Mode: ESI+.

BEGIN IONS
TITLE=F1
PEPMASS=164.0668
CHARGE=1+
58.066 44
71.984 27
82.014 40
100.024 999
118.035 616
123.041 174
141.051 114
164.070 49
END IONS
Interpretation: Probably not a sample metabolite as such: magnesium adduct ion, MgC6H10N3O+. (p = 0.56). Retention time: 10.5 min.

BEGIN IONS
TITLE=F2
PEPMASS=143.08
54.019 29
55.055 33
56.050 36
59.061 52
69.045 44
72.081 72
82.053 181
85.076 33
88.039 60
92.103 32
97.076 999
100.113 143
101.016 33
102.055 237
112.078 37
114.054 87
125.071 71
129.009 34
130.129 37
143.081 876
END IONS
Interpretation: Low-mass fragments fit 125.071 C6H9N2O+, 102.055 C4H8NO2+, 97.076 C5H9N2+, 88.039 C3H6NO2+, 72.081 C4H10N+, 59.061 C2H7N2+. No confident formula. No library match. Retention time: 10.5 min.

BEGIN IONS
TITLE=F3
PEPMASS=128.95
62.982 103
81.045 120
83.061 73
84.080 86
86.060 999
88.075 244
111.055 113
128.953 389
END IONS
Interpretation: No confident formula. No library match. Retention time: 10.5 min.

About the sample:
Organism: Homo sapiens
MS platform: Q Exactive
Sample: extract: chloroform/methanol/water (1:3:1); method: pHILIC, Q Exactive, positive mode MS/MS; material: urine; smoking: ExSmoker; clinical group: resistant hypertension patients
Dataset: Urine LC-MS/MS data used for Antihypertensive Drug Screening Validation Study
